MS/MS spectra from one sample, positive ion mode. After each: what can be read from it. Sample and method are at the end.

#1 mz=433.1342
109.0285 100 C6H5O2+
145.0501 35 C6H9O4+
127.0385 31 C6H7O3+
163.0595 27 C6H11O5+
180.0864 21
226.1298 9
235.0621 7
214.0597 7
173.0285 7 C3H9O8+
253.0699 6 C12H13O6+
205.0533 6
85.0282 6 C4H5O2+
191.0403 6
110.0320 5
Best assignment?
Ion C18H25O12+, likely [M+H]+ of C18H24O12; structure open. Estimated probability 0.71. RT = 31 s

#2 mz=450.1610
109.0285 100 C6H5O2+
127.0393 35 C6H7O3+
231.0842 17
173.0281 15
235.0591 15 C12H11O5+
245.0511 11 C6H13O10+
245.1001 9
110.0320 8
182.0331 7
177.0559 7
207.0641 7 C11H11O4+
254.0554 6
191.0399 5
145.0492 4 C6H9O4+
What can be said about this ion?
Ion C18H28NO12+, likely [M+NH4]+ of C18H24O12; structure open. Estimated probability 0.85. RT = 31 s

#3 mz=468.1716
109.0287 100 C6H5O2+
127.0387 68 C6H7O3+
200.0455 53
191.0378 16
253.0678 15
311.0711 13
245.0491 12 C6H13O10+
236.0491 10
245.1005 10
145.0495 10 C6H9O4+
177.0551 8 C10H9O3+
254.0699 8
173.0299 7 C3H9O8+
380.0955 7
Best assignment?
Tentative composition C18H30NO13+. This ion alone may not settle the call. Estimated probability 0.76. RT = 34 s

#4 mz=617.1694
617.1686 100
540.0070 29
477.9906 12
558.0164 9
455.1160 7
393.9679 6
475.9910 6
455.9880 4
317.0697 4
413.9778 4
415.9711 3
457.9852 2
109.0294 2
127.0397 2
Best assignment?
Precursor loses C6H10O5 to 455.1160. Low-mass fragments fit 127.0397 C6H7O3+, 109.0294 C6H5O2+. RT = 39 s

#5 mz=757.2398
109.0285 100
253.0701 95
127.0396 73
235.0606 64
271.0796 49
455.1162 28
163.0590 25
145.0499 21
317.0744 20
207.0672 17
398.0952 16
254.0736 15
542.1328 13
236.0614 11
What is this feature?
Low-mass fragments fit 127.0396 C6H7O3+. Tentative formulas, best first: C24H46N4O21P+ (97% of fragment height). RT = 46 s

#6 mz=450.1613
109.0286 100 C6H5O2+
127.0386 33 C6H7O3+
337.1051 17
245.0495 15 C6H13O10+
97.0290 12 C5H5O2+
110.0308 10
207.0676 9
293.0625 9
253.0695 8 C12H13O6+
177.0595 7
235.0601 7 C12H11O5+
81.0342 5 C5H5O+
236.0453 5
145.0526 5
Annotation?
Ion C18H28NO12+, likely [M+NH4]+ of C18H24O12; structure open. Estimated probability 0.88. RT = 65 s

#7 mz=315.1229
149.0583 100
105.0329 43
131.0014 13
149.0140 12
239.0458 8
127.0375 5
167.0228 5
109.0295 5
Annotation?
Tentative composition C18H19O5+. A better scan would help confirm this. RT = 102 s

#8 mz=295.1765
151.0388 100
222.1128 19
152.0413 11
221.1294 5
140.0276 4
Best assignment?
Tentative formulas, best first: C14H23N4O3+ (76% of fragment height). RT = 120 s

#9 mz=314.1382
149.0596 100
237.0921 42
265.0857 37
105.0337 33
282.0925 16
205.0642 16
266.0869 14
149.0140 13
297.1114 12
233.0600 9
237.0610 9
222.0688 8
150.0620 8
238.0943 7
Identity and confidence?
Precursor loses NH3 to 297.1114. Tentative formulas, best first: C18H20NO4+ (61% of fragment height). Assuming C18H20NO4+: assigned ions: 297.1114 C18H17O4+, 265.0857 C17H13O3+, 237.0921 C16H13O2+, 233.0600 C16H9O2+, 205.0642 C15H9O+, 149.0596 C9H9O2+, 105.0337 C7H5O+. RT = 191 s

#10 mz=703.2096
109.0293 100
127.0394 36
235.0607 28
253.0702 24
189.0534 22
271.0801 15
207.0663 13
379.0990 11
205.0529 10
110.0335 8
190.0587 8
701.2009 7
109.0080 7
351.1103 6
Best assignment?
Low-mass fragments fit 127.0394 C6H7O3+, 109.0293 C6H5O2+. RT = 198 s

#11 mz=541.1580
109.0286 100 C6H5O2+
189.0557 21 C11H9O3+
127.0371 18
235.0627 14
207.0655 11 C11H11O4+
290.0590 9
452.1067 8
177.0567 8
371.0831 6 C12H19O13+
317.0714 6 C9H17O12+
539.1411 6
151.0402 5
217.0497 5 C12H9O4+
161.0574 5
Identity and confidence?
Tentative composition C24H29O14+. Estimated probability 0.74. RT = 201 s

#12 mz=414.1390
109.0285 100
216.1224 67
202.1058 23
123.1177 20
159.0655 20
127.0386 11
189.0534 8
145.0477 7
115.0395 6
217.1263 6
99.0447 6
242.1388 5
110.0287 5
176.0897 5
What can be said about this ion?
Low-mass fragments fit 123.1177 C9H15+, 115.0395 C5H7O3+, 99.0447 C5H7O2+. RT = 206 s

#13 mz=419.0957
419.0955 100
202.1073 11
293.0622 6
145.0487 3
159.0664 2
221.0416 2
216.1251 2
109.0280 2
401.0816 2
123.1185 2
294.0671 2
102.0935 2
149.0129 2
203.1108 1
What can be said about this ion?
Composition C18H20NaO10+; not identified further. This ion alone may not settle the call. RT = 207 s

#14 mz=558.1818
109.0287 100 C6H5O2+
235.0604 40 C12H11O5+
127.0397 17 C6H7O3+
189.0558 15 C11H9O3+
110.0314 11
207.0651 11 C11H11O4+
177.0553 8 C10H9O3+
293.0610 7
81.0349 7
97.0287 6 C5H5O2+
290.0584 5
253.0731 5
555.1838 5
205.0457 5
What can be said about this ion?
Ion C24H32NO14+, likely [M+NH4]+ of C24H28O14; structure open. Estimated probability 0.77. RT = 216 s

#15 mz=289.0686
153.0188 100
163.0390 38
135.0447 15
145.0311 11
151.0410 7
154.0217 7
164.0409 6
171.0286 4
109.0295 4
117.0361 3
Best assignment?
Tentative formulas, best first: C13H12F3O4+ (79% of fragment height). RT = 226 s

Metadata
Source given for the study: food metagenome
Acquired on: maXis
Study design: A survey of commercially available and homemade beverages (beer, wine, spirits, coffee, tea, milk, juices, soda, kombucha) profiled by untargeted LC-MS/MS for a global foodomics reference. Samples are different beverage types without designed replicates or interventions.
Preparation in this study: Standard global foodomics ethanol extraction; C18 reversed-phase UHPLC; Bruker maXis Impact QTOF, positive polarity LC-MS/MS.
Extract: ethanol extraction
Material: Spiced Jaegermeister 35.5% ABV
Beverage category: grain/grass
Method: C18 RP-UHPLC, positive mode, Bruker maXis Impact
Study: GFOP beverage
Repository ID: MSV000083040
